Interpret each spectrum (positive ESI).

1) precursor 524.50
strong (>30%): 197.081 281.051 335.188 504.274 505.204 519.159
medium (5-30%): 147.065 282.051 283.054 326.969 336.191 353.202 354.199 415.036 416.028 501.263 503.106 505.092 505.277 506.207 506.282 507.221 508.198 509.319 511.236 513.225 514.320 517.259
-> Likely siloxane background ion. This scan alone may not settle the call. Retention 663 s.

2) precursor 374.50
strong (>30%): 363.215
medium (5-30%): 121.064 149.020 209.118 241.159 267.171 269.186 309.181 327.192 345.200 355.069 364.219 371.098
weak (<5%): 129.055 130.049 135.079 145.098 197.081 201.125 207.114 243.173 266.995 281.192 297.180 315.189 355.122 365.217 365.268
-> Likely siloxane background ion. This scan alone may not settle the call. Retention 663 s.

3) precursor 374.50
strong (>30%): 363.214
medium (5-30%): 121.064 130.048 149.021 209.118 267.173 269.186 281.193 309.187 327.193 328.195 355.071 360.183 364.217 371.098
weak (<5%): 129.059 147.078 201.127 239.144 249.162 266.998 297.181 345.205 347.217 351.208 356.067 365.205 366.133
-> Likely siloxane background ion. This scan alone may not settle the call. Retention 664 s.

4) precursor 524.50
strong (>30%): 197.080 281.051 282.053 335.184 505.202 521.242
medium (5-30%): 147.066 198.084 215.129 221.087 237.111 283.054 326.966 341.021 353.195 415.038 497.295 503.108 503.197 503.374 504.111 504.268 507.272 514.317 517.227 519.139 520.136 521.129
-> Likely siloxane background ion. This scan alone may not settle the call. Retention 664 s.

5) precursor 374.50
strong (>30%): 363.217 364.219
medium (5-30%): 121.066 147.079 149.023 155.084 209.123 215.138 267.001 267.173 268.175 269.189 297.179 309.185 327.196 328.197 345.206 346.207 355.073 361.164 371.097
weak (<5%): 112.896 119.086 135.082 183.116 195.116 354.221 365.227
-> Likely siloxane background ion. This scan alone may not settle the call. Retention 665 s.

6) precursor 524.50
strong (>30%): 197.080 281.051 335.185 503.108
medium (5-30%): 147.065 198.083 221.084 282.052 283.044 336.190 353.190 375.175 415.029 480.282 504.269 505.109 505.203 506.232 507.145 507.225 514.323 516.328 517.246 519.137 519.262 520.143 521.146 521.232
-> Likely siloxane background ion. This scan alone may not settle the call. Retention 665 s.

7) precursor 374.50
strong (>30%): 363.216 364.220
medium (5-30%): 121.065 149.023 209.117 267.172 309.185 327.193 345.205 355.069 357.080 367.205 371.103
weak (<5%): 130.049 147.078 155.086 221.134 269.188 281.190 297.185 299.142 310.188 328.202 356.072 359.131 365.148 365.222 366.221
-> Likely siloxane background ion. This scan alone may not settle the call. Retention 665 s.

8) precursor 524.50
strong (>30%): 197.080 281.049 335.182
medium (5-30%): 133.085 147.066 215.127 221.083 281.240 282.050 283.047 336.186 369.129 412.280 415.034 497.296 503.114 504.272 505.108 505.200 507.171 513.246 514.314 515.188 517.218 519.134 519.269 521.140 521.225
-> Likely siloxane background ion. This scan alone may not settle the call. Retention 666 s.

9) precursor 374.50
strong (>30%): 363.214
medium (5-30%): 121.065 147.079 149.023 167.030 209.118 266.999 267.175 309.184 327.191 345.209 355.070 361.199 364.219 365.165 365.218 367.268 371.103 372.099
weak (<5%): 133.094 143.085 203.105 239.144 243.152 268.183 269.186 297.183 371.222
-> Likely siloxane background ion. This scan alone may not settle the call. Retention 666 s.

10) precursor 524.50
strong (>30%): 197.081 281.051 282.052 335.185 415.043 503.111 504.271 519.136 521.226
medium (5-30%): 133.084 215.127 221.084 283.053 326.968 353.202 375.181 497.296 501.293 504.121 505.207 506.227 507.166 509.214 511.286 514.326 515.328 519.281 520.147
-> Likely siloxane background ion. This scan alone may not settle the call. Retention 666 s.

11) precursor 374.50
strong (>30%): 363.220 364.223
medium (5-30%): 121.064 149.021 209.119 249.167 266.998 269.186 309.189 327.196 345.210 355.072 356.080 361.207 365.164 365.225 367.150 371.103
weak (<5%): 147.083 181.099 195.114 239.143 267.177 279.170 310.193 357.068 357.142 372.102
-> Likely siloxane background ion. This scan alone may not settle the call. Retention 667 s.

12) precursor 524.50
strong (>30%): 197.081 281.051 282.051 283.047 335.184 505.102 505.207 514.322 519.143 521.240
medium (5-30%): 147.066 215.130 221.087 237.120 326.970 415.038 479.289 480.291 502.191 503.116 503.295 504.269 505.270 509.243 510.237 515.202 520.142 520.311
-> Likely siloxane background ion. This scan alone may not settle the call. Retention 667 s.

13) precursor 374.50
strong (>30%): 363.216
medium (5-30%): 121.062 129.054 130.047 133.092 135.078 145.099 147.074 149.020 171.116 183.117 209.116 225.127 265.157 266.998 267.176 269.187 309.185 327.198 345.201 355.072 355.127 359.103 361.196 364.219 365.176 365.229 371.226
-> Likely siloxane background ion. This scan alone may not settle the call. Retention 667 s.

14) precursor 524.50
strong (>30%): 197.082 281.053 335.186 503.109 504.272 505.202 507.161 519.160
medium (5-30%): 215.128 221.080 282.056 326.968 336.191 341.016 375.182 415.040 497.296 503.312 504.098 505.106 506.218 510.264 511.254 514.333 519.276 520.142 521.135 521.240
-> Likely siloxane background ion. This scan alone may not settle the call. Retention 668 s.

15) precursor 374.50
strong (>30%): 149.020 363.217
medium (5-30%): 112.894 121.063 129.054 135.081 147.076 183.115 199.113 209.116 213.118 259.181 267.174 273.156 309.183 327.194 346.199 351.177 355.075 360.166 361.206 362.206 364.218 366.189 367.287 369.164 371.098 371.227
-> Likely siloxane background ion. This scan alone may not settle the call. Retention 668 s.

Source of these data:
Source: Homo sapiens
Mass spectrometer: TripleTOF 5600+
Study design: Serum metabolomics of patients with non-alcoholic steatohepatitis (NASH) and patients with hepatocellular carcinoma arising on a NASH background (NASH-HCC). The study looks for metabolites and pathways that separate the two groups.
Material: serum
Method: SWATH positive mode
Clinical group: NASH with hepatocellular carcinoma
Data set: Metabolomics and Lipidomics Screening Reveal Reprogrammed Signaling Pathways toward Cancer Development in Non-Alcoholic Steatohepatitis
